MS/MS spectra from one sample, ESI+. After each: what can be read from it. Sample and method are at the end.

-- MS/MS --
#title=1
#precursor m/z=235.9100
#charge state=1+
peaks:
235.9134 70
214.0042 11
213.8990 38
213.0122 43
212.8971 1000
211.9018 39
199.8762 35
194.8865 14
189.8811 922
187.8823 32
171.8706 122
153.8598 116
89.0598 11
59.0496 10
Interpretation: Reads as inorganic or metal-containing ion. Confidence 0.80. Observed at 7.0 min.

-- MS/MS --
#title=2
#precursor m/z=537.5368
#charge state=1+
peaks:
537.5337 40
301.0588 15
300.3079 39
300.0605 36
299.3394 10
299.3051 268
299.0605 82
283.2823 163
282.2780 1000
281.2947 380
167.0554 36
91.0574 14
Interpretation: [M+H]+ of C34H68N2O2; probably N-[2-(hexadecanoylamino)ethyl]hexadecanamide, CCCCCCCCCCCCCCCC(=O)NCCNC(=O)CCCCCCCCCCCCCCC or a near isomer. Likely class: Fatty Acyls. Confidence 0.73. Observed at 7.0 min.
Ranked candidates for C34H68N2O2 [M+H]+: 0.73 N-[2-(hexadecanoylamino)ethyl]hexadecanamide, CCCCCCCCCCCCCCCC(=O)NCCNC(=O)CCCCCCCCCCCCCCC; 0.04 2-hexyl-N-[2-(2-hexyldecanoylamino)ethyl]decanamide, CCCCCCCCC(CCCCCC)C(=O)NCCNC(=O)C(CCCCCC)CCCCCCCC; 0.23 not listed
Peaks: 537.5337 = C34H69N2O2+ (precursor); 299.3051 = C18H39N2O+; 282.2780 = C18H36NO+; 281.2947 = C18H37N2+

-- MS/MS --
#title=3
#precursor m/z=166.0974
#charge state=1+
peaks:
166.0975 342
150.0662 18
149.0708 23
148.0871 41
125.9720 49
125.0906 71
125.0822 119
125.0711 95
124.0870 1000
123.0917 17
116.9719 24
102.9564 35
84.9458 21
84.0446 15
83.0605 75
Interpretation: Likely formula C8H11N3O ([M+H]+, ion C8H12N3O+). Confidence 0.88. Observed at 7.0 min.
Ranked candidates for C8H11N3O [M+H]+: 0.09 N-(2,5-dimethylpyrimidin-4-yl)acetamide, CC(=O)Nc1nc(C)ncc1C (in silico); 0.04 CC(=O)Nc1cnc(C)nc1C (in silico); 0.04 CC(=O)Nc1nc(C)cnc1C (in silico); 0.83 not listed
Peaks: 166.0975 = C8H12N3O+ (precursor); 148.0871 = C8H10N3+; 125.0711 = C6H9N2O+; 124.0870 = C6H10N3+; 83.0605 = C4H7N2+

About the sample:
Sample origin: Rattus norvegicus
Mass spectrometer: Q Exactive
Run details: material: feces
Dataset: ONR RatStudy
Keywords: Sleep Deprivation
